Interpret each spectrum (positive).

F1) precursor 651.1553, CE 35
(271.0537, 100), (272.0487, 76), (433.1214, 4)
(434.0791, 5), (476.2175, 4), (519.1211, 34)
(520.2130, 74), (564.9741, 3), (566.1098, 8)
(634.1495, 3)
Ion formula C29H31O17+; adduct and structure open. A better scan would help confirm this. RT 3256 s.

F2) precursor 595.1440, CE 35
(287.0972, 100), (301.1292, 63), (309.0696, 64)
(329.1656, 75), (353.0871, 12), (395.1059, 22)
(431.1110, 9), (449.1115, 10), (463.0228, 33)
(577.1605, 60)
Best ion formula, uncertain: C30H27O13+. RT 3256 s.

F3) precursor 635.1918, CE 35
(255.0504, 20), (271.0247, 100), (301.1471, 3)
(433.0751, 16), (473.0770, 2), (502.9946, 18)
Best ion formula, uncertain: C28H36NaO15+. A better scan would help confirm this. RT 3257 s.

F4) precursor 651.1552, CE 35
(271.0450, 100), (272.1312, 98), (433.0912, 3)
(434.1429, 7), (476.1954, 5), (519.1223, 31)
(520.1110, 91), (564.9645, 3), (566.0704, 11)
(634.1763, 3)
Ion formula C29H31O17+; adduct and structure open. A better scan would help confirm this. RT 3258 s.

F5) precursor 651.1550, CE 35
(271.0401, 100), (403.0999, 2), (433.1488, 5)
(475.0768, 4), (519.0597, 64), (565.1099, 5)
Ion formula C29H31O17+; adduct and structure open. A better scan would help confirm this. RT 3259 s.

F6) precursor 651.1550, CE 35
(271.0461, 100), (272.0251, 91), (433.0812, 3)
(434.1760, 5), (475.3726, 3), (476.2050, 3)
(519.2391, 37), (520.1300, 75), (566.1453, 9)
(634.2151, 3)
Ion formula C29H31O17+; adduct and structure open. A better scan would help confirm this. RT 3260 s.

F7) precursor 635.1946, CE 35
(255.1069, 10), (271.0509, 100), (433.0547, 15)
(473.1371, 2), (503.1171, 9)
Best ion formula, uncertain: C28H36NaO15+. A better scan would help confirm this. RT 3261 s.

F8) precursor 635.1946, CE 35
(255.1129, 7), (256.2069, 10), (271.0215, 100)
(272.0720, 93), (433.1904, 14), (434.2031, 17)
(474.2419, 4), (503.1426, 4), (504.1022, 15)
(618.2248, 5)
Best ion formula, uncertain: C28H36NaO15+. A better scan would help confirm this. RT 3262 s.

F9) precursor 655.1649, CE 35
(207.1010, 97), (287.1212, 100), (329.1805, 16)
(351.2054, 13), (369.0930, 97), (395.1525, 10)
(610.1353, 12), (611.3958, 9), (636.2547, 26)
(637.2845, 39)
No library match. No confident formula. RT 3264 s.

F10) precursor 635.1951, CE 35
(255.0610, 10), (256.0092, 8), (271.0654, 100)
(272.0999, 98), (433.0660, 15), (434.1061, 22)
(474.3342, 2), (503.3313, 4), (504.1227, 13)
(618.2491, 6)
Best ion formula, uncertain: C28H36NaO15+. A better scan would help confirm this. RT 3264 s.

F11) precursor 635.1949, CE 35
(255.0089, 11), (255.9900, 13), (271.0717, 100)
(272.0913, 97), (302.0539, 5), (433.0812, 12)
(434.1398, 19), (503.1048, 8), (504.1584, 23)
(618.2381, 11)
Best ion formula, uncertain: C28H36NaO15+. A better scan would help confirm this. RT 3267 s.

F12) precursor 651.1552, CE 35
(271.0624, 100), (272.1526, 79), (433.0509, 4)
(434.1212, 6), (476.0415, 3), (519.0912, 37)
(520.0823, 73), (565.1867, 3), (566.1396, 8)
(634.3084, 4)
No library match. Ranked ion formulas (unconfirmed): C37H26F3N2O4S+ (90% of fragment height). RT 3282 s.

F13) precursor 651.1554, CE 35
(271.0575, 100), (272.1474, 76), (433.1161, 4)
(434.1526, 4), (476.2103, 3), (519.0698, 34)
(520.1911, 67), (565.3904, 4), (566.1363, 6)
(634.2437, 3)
Ion formula C29H31O17+; adduct and structure open. A better scan would help confirm this. Some main peaks are unassigned, so the spectrum may be mixed. RT 3288 s.

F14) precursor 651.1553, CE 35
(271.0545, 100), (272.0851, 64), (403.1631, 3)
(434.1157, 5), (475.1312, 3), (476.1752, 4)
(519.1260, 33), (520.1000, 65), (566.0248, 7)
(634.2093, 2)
Ion formula C29H31O17+; adduct and structure open. A better scan would help confirm this. RT 3290 s.

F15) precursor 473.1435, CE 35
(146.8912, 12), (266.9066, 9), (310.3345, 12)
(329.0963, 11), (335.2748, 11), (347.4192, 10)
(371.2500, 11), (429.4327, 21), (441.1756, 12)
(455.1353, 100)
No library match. Ranked ion formulas (unconfirmed): C23H23F2N4O3S+ (31% of fragment height). Top candidate: [M+H]+ of C23H22F2N4O3S. RT 3297 s.

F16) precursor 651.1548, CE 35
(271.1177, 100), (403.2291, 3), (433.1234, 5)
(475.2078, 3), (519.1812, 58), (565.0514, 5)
Ion formula C29H31O17+; adduct and structure open. A better scan would help confirm this. RT 3307 s.

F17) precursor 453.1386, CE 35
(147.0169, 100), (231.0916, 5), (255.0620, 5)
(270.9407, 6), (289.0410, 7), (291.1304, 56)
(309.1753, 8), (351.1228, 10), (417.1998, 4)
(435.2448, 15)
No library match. Ranked ion formulas (unconfirmed): C23H24F2KN2O3+ (66% of fragment height). RT 3324 s.

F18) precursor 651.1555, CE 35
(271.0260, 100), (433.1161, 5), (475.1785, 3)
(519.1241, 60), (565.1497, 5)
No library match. Ranked ion formulas (unconfirmed): C21H37N2O17P2+ (96% of fragment height). RT 3336 s.

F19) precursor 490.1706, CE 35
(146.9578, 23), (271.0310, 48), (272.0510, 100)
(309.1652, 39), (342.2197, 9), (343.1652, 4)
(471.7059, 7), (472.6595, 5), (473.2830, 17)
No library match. Ranked ion formulas (unconfirmed): C20H34N3O5P2S+ (77% of fragment height). RT 3351 s.

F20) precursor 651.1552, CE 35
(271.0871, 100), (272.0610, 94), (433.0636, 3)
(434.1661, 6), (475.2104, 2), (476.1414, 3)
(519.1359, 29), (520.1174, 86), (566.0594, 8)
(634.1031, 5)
Ion formula C29H31O17+; adduct and structure open. A better scan would help confirm this. RT 3361 s.

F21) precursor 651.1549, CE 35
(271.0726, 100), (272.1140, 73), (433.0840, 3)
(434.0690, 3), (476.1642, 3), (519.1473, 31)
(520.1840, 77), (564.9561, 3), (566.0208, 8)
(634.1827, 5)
Ion formula C29H31O17+; adduct and structure open. A better scan would help confirm this. Some main peaks are unassigned, so the spectrum may be mixed. RT 3363 s.

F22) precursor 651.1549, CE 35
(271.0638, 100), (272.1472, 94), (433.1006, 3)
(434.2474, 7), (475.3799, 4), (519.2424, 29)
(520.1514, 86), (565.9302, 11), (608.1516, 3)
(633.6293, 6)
Ion formula C29H31O17+; adduct and structure open. A better scan would help confirm this. Some main peaks are unassigned, so the spectrum may be mixed. RT 3365 s.

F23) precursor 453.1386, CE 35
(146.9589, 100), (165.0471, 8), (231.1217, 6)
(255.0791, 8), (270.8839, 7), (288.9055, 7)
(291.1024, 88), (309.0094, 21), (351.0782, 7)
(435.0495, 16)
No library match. Ranked ion formulas (unconfirmed): C15H26N4O10P+ (61% of fragment height). RT 3393 s.

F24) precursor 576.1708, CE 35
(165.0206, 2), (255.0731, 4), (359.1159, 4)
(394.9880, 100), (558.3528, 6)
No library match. Ranked ion formulas (unconfirmed): C27H30NO13+ (78% of fragment height). Top candidate: [M+NH4]+ of C27H26O13. RT 3398 s.

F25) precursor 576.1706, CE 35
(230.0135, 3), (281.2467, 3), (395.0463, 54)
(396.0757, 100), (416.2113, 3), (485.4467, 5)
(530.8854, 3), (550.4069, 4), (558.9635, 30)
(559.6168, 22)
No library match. Ranked ion formulas (unconfirmed): C19H34N3O15S+ (49% of fragment height). RT 3407 s.

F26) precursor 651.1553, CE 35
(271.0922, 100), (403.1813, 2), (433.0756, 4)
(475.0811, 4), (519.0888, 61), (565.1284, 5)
Ion formula C29H31O17+; adduct and structure open. A better scan would help confirm this. Some main peaks are unassigned, so the spectrum may be mixed. RT 3437 s.

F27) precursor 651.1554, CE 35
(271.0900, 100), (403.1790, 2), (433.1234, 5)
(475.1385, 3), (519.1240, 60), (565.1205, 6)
Ion formula C29H31O17+; adduct and structure open. A better scan would help confirm this. Some main peaks are unassigned, so the spectrum may be mixed. RT 3439 s.

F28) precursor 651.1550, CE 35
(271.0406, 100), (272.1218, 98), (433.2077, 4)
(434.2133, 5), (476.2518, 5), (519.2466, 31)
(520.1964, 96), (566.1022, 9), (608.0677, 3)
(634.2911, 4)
Ion formula C29H31O17+; adduct and structure open. A better scan would help confirm this. RT 3454 s.

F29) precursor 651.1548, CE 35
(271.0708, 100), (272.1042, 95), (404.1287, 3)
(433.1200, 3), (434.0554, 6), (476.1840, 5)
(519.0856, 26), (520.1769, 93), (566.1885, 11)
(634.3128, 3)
Ion formula C29H31O17+; adduct and structure open. A better scan would help confirm this. Some main peaks are unassigned, so the spectrum may be mixed. RT 3456 s.

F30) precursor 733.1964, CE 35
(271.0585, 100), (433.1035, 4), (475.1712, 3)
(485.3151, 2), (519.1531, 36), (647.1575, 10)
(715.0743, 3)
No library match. Ranked ion formulas (unconfirmed): C33H34N4NaO14+ (89% of fragment height). RT 3467 s.

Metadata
Listed for the study as a whole: Petroselinum crispum, blank sample
MS platform: LTQ-FT (Thermo Fisher Scientific)
Sample: treatment: greenhouse grown, 15N labeled; tissue: shoot; cultivar: Paramount; organism: Petroselinum crispum
Data set: LC-MS analysis of parsley
